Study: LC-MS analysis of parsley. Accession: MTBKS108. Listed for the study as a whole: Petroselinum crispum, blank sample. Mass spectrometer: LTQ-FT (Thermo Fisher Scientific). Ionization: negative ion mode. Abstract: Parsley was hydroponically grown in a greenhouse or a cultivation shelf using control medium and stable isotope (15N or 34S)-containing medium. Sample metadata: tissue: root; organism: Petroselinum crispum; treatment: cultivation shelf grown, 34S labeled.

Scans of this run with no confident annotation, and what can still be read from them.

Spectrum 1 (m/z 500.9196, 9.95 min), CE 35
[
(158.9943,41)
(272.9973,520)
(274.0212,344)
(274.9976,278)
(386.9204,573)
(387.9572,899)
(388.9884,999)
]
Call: Likely inorganic or metal-containing ion. A better scan would help confirm this. (p = 0.78)

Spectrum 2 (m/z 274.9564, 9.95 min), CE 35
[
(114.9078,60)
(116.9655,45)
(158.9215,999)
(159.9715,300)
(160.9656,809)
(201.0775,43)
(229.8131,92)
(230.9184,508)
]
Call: Likely inorganic or metal-containing ion. (p = 0.65)

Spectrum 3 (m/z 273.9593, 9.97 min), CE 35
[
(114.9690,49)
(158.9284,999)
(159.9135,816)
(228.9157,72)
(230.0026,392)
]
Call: Likely inorganic or metal-containing ion. (p = 0.80)

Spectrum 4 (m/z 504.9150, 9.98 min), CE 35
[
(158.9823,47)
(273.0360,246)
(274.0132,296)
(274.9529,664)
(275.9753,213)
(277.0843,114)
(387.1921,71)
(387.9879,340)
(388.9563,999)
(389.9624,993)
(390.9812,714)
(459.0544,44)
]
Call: Likely inorganic or metal-containing ion. (p = 0.65)

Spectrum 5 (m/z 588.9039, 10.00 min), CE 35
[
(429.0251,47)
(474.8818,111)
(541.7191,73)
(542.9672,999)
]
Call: Likely inorganic or metal-containing ion. (p = 0.65)

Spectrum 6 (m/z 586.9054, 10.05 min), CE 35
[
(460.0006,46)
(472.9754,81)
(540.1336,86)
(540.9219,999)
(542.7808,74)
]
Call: Likely inorganic or metal-containing ion. (p = 0.65)

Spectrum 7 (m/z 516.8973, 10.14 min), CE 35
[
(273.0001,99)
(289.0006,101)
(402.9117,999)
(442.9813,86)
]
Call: Likely inorganic or metal-containing ion. A better scan would help confirm this. (p = 0.78)

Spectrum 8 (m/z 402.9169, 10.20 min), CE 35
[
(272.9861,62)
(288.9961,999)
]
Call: Likely inorganic or metal-containing ion. A better scan would help confirm this. (p = 0.78)

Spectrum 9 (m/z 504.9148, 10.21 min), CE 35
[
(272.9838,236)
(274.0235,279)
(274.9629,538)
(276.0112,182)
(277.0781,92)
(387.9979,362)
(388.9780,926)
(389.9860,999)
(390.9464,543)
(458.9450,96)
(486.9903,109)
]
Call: Likely inorganic or metal-containing ion. (p = 0.65)

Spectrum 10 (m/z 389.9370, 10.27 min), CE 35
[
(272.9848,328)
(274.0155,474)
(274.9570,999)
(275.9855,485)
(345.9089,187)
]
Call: Likely inorganic or metal-containing ion. (p = 0.65)

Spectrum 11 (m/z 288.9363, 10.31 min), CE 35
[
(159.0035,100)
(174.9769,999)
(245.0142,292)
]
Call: Likely inorganic or metal-containing ion. A better scan would help confirm this. (p = 0.78)

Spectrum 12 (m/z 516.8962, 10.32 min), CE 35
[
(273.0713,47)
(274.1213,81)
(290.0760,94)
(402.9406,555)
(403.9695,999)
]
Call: Likely inorganic or metal-containing ion. A better scan would help confirm this. (p = 0.78)

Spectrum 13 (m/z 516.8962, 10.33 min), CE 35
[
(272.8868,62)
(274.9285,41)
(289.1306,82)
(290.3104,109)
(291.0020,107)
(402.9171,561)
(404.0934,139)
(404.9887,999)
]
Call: Likely inorganic or metal-containing ion. A better scan would help confirm this. (p = 0.78)

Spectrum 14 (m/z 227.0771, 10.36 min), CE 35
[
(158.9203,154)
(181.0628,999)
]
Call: The ion is C7H15O8-. A better scan would help confirm this. Much of the strong signal is not assigned to this ion.

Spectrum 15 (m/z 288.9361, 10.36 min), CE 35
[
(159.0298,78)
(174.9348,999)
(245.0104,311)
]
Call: Likely inorganic or metal-containing ion. A better scan would help confirm this. (p = 0.78)

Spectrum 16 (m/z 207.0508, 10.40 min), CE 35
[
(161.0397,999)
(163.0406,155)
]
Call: The ion is C7H11O7-. A better scan would help confirm this. Much of the strong signal is not assigned to this ion.

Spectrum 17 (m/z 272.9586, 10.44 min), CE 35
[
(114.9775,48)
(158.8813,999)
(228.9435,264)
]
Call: Likely inorganic or metal-containing ion. (p = 0.65)

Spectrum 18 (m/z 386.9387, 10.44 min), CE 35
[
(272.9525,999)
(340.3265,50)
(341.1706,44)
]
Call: Likely inorganic or metal-containing ion. (p = 0.65)

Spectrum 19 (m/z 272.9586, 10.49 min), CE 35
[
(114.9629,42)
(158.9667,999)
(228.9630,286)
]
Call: Likely inorganic or metal-containing ion. A better scan would help confirm this. (p = 0.78)

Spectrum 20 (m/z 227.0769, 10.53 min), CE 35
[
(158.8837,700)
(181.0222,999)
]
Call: The ion is C7H15O8-. A better scan would help confirm this. Much of the strong signal is not assigned to this ion. The spectrum may be mixed.

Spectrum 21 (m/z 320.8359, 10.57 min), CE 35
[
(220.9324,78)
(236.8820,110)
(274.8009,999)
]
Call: Likely inorganic or metal-containing ion. (p = 0.65)

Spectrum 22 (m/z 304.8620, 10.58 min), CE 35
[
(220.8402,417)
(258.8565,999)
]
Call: Mass differences fit CH2O2 to 258.8565. Ion formula probably C4H4BrO7P2-. (p = 0.90)

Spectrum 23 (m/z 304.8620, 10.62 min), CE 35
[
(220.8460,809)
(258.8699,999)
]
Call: Ion formula probably C4H4BrO7P2-. A better scan would help confirm this. Much of the strong signal is not assigned to this ion.

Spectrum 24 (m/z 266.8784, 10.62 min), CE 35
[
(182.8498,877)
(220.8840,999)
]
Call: Likely inorganic or metal-containing ion. (p = 0.65)

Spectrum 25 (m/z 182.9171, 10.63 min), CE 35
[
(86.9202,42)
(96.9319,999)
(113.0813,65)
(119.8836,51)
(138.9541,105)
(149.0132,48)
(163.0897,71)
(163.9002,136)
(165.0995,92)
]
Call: Likely inorganic or metal-containing ion. (p = 0.65) The spectrum may be mixed.
